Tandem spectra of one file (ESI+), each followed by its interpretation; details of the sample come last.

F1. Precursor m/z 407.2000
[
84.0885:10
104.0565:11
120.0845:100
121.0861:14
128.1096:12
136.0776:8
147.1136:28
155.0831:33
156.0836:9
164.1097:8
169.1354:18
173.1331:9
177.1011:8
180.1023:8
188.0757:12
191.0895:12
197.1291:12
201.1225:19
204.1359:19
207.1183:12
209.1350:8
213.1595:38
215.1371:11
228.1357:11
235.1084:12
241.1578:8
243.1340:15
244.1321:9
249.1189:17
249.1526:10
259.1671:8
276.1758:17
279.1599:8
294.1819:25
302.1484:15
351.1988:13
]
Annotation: Low-mass fragments fit 173.1331 C13H17+. Retention time: 3.7 min.

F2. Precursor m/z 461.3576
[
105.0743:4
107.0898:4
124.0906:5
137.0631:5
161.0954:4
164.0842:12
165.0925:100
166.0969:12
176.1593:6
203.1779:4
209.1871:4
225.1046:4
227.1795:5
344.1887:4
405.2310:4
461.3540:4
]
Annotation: Tentative composition C27H50NaO4+. This ion alone may not settle the call. Confidence 0.75. Retention time: 9.0 min.
Peaks: 227.1795: C17H23+ | 209.1871: C12H26NaO+ | 165.0925: C10H13O2+ | 164.0842: C10H12O2+•

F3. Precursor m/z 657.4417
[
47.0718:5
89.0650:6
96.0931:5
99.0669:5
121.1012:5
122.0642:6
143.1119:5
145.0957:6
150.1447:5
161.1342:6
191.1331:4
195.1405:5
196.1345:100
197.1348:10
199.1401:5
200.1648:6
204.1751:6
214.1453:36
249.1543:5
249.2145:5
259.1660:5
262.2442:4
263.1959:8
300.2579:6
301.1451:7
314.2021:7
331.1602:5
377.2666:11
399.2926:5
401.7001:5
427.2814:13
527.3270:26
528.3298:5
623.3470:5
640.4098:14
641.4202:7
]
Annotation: [M+NH4]+ of C33H57N3O9, probably Enniatin B, CC(C)C1OC(=O)C(C(C)C)N(C)C(=O)C(C(C)C)OC(=O)C(C(C)C)N(C)C(=O)C(C(C)C)OC(=O)C(C(C)C)N(C)C1=O. Class: Peptidomimetics. Confidence 0.80. Retention time: 7.8 min.
Structure candidates for C33H57N3O9 [M+NH4]+, most likely first: 0.80 Enniatin B, CC(C)C1OC(=O)C(C(C)C)N(C)C(=O)C(C(C)C)OC(=O)C(C(C)C)N(C)C(=O)C(C(C)C)OC(=O)C(C(C)C)N(C)C1=O | 0.04 CCCC1OC(=O)C(C(C)C)N(C)C(=O)C(CCC)OC(=O)C(C(C)C)N(C)C(=O)C(CCC)OC(=O)C(C(C)C)N(C)C1=O | 0.03 CCC(C)C1OC(=O)C(C(C)C)N(C)C(=O)C(C(C)C)OC(=O)C(C(C)C)N(C)C(=O)C(C(C)C)OC(=O)C(C(C)C)NC1=O | 0.13 not listed
Peaks: 527.3270: C31H45NO6+• | 427.2814: C22H39N2O6+ | 331.1602: C13H23N4O6+ | 263.1959: C12H27N2O4+ | 259.1660: C12H23N2O4+ | 249.1543: C9H21N4O4+ | 214.1453: C11H20NO3+ | 204.1751: C14H22N+ | 200.1648: C11H22NO2+ | 196.1345: C11H18NO2+ | 121.1012: C9H13+

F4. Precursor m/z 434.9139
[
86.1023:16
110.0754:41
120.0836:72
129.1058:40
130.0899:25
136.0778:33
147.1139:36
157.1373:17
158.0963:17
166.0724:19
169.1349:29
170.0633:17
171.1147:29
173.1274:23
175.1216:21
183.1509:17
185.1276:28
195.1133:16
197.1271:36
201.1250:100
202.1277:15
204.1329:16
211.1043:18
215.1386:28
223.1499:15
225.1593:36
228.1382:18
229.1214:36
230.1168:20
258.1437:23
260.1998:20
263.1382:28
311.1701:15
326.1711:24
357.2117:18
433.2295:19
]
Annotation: Low-mass fragments fit 169.1349 C9H17N2O+, 158.0963 C11H12N+. Retention time: 3.5 min.

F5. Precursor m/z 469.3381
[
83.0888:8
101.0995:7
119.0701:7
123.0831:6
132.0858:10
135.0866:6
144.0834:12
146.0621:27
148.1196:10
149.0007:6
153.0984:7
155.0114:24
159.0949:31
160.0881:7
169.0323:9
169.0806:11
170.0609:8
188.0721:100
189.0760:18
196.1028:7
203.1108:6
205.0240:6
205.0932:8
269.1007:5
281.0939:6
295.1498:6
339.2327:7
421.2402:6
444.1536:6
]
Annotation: Likely the lipid FA 18:1 amide of tryptophan (C29H44N2O3, [M+H]+). Retention time: 8.6 min.

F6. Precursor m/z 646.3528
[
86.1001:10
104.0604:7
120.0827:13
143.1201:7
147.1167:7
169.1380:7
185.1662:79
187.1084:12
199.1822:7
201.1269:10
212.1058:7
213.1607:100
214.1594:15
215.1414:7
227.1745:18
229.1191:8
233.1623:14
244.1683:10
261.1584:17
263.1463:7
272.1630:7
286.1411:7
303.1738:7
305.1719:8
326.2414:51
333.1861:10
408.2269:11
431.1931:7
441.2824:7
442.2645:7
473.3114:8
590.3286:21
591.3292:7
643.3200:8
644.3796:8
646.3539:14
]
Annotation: Low-mass fragments fit 147.1167 C11H15+. Retention time: 3.9 min.

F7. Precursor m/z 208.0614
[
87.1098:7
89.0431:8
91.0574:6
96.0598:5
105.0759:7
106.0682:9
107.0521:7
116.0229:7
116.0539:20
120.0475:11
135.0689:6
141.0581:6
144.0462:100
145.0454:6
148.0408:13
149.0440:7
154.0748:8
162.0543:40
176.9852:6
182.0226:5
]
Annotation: Tentative composition C7H14NO4S+. This spectrum alone may not be enough to confirm it. Retention time: 2.0 min.

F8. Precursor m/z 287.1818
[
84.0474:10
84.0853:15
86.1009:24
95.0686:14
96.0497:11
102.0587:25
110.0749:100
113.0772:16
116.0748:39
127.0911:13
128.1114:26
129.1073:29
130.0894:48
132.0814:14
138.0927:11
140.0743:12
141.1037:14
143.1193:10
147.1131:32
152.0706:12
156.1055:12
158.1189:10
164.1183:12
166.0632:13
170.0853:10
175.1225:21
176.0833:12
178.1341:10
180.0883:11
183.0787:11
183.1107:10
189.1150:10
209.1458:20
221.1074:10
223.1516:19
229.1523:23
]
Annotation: Low-mass fragments fit 158.1189 C8H16NO2+, 143.1193 C7H15N2O+, 141.1037 C7H13N2O+, 138.0927 C8H12NO+. Retention time: 2.7 min.

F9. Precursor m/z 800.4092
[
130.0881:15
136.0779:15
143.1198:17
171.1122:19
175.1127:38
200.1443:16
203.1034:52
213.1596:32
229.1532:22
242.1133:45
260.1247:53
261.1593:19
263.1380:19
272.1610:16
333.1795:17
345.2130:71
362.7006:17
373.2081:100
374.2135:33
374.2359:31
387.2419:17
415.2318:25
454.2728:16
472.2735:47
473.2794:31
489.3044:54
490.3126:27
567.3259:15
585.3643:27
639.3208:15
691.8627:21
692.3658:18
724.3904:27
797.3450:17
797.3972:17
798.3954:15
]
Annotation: Tentative composition C37H59N7NaO11+. This ion alone may not settle the call. Confidence 0.50. Retention time: 4.1 min.
Peaks: 229.1532: C9H22N2NaO3+ | 213.1596: C11H21N2O2+ | 200.1443: C14H18N+ | 175.1127: C12H15O+ | 171.1122: C8H15N2O2+

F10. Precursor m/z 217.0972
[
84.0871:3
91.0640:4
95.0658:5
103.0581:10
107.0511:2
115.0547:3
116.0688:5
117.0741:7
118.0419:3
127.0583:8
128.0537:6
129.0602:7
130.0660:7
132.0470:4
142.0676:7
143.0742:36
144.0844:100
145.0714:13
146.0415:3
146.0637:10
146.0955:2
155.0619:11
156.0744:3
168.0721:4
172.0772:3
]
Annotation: Tentative composition C12H13N2O2+. Some main peaks are unassigned, so the spectrum may be mixed. Retention time: 2.8 min.

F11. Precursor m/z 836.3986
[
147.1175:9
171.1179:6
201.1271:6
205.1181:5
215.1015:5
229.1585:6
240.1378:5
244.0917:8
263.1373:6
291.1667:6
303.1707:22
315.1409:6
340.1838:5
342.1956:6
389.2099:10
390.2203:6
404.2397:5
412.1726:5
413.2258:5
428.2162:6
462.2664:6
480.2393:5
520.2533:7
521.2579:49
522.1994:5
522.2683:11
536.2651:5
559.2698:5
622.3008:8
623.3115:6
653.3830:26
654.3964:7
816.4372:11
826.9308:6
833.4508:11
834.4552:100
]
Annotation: Low-mass fragments fit 171.1179 C13H15+, 147.1175 C11H15+. Retention time: 3.8 min.

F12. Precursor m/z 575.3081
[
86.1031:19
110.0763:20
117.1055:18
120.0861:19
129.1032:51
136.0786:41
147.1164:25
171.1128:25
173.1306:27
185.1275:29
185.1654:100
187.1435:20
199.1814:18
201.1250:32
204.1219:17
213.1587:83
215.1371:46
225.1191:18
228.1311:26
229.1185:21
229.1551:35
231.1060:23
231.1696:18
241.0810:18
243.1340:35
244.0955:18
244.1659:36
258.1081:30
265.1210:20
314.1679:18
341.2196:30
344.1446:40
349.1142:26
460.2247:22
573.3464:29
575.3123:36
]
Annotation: Low-mass fragments fit 129.1032 C6H13N2O+. Retention time: 3.4 min.

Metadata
Organism: Mus musculus
Mass spectrometer: maXis 4G
Treatment: taurocholic acid gavage
Material: caecum
Extract: methanol-water (7:3)
Dataset: Bile acids gavage experiment
Tags: bile acids, mice
Repository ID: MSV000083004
